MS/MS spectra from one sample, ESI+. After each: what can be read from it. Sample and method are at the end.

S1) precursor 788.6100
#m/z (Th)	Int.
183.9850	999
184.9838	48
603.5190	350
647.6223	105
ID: Best ion formula, uncertain: C44H87NO8P+. Some main peaks are unassigned, so the spectrum may be mixed. Retention time: 62.0 min.

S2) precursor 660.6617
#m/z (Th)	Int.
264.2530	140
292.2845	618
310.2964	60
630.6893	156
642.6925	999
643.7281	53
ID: Likely inorganic or metal-containing ion. (p = 0.80). Retention time: 63.0 min.

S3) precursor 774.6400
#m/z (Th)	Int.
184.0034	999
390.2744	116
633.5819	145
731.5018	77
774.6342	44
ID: Best ion formula, uncertain: C44H89NO7P+. A better scan would help confirm this. Retention time: 61.8 min.

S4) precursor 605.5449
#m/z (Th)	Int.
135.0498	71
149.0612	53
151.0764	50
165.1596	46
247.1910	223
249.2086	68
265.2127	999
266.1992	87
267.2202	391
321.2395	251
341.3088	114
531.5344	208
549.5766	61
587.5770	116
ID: Ion C39H73O4+, likely [M+H-H2O]+ of C39H74O5; structure open. Likely class: Glycerolipids. A better scan would help confirm this. (p = 0.88). Retention time: 63.4 min.

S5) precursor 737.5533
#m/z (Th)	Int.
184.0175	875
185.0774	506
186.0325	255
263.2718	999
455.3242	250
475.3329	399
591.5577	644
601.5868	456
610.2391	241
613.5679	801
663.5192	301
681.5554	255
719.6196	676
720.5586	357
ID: Likely the lipid SM 37:5;O2 (C42H77N2O6P, [M+H]+). A better scan would help confirm this. (p = 0.71). Retention time: 63.6 min.

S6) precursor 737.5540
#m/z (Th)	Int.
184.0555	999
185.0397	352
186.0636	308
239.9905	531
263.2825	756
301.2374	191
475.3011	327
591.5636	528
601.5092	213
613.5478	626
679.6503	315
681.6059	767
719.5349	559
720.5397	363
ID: Best ion formula, uncertain: C42H78N2O6P+. A better scan would help confirm this. Retention time: 62.3 min.

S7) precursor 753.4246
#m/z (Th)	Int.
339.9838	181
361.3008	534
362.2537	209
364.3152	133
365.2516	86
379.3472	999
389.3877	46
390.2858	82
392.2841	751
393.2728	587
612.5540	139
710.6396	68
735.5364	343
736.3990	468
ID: Candidate ion formulas, none certain: C37H61N4O12+ 0.17. Precursor loses NH3 to 736.3990. Retention time: 63.0 min.

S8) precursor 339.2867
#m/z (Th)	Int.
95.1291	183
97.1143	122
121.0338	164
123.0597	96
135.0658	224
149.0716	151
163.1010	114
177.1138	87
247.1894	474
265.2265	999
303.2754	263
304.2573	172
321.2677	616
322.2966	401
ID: Best ion formula, uncertain: C21H39O3+. A better scan would help confirm this. Some main peaks are unassigned, so the spectrum may be mixed. Retention time: 64.1 min.

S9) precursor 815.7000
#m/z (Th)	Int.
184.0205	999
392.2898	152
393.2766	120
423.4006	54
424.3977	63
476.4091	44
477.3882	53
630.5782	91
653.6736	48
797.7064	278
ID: Best ion formula, uncertain: C47H96N2O6P+. A better scan would help confirm this. Some main peaks are unassigned, so the spectrum may be mixed. Retention time: 62.1 min.

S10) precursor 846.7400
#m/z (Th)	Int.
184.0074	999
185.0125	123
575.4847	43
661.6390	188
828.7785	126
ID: Best ion formula, uncertain: C53H100NO6+. A better scan would help confirm this. Some main peaks are unassigned, so the spectrum may be mixed. Retention time: 63.4 min.

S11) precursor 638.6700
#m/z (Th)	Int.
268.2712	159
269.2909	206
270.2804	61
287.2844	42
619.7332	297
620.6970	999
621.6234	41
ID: Likely inorganic or metal-containing ion. A better scan would help confirm this. (p = 0.74). Retention time: 63.0 min.

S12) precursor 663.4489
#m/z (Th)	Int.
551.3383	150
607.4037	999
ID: Ion formula C42H64O4P+; adduct and structure open. A better scan would help confirm this. Retention time: 63.8 min.

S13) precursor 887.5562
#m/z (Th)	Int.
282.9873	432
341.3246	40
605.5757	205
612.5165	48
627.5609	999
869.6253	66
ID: Ion C45H85NaO13P+, likely [M+Na]+ of C45H85O13P; structure open. Likely class: Glycerophospholipids. A better scan would help confirm this. (p = 0.92). Retention time: 62.8 min.

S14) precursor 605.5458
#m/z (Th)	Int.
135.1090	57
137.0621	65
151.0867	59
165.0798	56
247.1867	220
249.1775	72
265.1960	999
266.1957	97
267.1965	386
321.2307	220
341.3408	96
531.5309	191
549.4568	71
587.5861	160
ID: Ion C39H73O4+, likely [M+H-H2O]+ of C39H74O5; structure open. Likely class: Glycerolipids. A better scan would help confirm this. (p = 0.88). Retention time: 62.3 min.

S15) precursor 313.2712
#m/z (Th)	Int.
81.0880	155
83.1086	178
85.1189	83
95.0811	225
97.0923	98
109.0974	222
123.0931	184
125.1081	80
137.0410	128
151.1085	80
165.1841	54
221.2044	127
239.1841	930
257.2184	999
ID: Best ion formula, uncertain: C19H37O3+. A better scan would help confirm this. Some main peaks are unassigned, so the spectrum may be mixed. Retention time: 64.0 min.

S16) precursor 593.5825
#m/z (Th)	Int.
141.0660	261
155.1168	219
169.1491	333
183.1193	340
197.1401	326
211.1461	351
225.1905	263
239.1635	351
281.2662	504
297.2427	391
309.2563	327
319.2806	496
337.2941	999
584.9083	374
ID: Best ion formula, uncertain: C39H77O3+. This ion alone may not settle the call. Some main peaks are unassigned, so the spectrum may be mixed. Retention time: 62.5 min.

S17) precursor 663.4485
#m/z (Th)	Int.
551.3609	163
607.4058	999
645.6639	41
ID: Ion formula C42H64O4P+; adduct and structure open. A better scan would help confirm this. Retention time: 61.8 min.

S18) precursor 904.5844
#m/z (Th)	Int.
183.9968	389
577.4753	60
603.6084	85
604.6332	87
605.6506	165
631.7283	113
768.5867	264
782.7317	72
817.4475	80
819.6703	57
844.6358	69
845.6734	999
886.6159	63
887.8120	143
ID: Best ion formula, uncertain: C47H87NO13P+. Some main peaks are unassigned, so the spectrum may be mixed. Retention time: 62.6 min.

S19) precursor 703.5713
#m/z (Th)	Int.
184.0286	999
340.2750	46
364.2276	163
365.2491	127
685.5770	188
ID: Candidate ion formulas, none certain: C39H80N2O6P+ 0.39. Retention time: 63.5 min.

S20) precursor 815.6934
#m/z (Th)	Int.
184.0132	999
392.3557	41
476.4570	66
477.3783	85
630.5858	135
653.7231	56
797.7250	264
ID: Assigned ions: 477.3783 C25H54N2O4P+, 184.0132 C7H7NO3P+. A weak lead: SM 42:1;O2, C47H95N2O6P, [M+H]+. (p = 0.61). Retention time: 63.2 min.

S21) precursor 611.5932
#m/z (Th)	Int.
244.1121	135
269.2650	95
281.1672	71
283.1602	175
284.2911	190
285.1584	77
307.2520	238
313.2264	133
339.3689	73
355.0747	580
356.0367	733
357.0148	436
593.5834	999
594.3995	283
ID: Best ion formula, uncertain: C39H79O4+. A better scan would help confirm this. Some main peaks are unassigned, so the spectrum may be mixed. Retention time: 62.6 min.

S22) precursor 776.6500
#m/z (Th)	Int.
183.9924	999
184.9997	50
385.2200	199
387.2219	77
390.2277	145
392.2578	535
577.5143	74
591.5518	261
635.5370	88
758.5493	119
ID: Best ion formula, uncertain: C44H91NO7P+. Retention time: 61.6 min.

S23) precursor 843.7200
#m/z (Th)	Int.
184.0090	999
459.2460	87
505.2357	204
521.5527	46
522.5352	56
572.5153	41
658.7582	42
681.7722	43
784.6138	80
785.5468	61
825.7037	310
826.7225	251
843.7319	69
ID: Best ion formula, uncertain: C49H100N2O6P+. A better scan would help confirm this. Retention time: 64.0 min.

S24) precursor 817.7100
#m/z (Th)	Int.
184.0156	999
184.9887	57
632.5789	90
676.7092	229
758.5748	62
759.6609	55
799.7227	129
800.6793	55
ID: Ion C47H98N2O6P+, likely [M+H]+ of C47H97N2O6P; structure open. A better scan would help confirm this. (p = 0.85). Retention time: 63.2 min.

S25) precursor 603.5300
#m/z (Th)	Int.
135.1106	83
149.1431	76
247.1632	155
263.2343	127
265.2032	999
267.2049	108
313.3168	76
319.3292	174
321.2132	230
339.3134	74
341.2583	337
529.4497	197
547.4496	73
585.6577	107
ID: Ion formula C39H71O4+; adduct and structure open. A better scan would help confirm this. Retention time: 62.9 min.

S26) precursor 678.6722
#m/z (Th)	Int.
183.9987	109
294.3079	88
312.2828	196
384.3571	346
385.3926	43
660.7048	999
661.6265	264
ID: Ion formula C44H88NO3+; adduct and structure open. A better scan would help confirm this. Retention time: 63.2 min.

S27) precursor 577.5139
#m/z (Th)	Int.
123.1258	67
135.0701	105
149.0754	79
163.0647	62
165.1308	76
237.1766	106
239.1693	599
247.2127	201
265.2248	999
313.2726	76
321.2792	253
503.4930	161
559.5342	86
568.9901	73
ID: Ion formula C37H69O4+; adduct and structure open. A better scan would help confirm this. Retention time: 63.6 min.

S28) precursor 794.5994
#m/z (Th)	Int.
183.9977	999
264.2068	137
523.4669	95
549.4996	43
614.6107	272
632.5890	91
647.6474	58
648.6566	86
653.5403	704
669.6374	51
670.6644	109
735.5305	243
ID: Best ion formula, uncertain: C44H86NNaO7P+. Retention time: 61.5 min.

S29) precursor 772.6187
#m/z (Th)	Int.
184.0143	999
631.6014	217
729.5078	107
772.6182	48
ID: Fragment formulas: 631.6014 C42H79O3+, 184.0143 C7H7NO3P+. Best ion formula, uncertain: C44H87NO7P+. Retention time: 62.5 min.

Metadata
Organism: Homo sapiens
Instrument: LTQ Orbitrap Velos
Preparation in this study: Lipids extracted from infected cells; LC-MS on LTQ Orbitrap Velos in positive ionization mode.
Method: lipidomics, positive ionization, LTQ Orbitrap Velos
Strain: 2B4
Material: cells
Time: 60 h post-infection
Dose: MOI 5
Treatment: icSARS-CoV infection
Data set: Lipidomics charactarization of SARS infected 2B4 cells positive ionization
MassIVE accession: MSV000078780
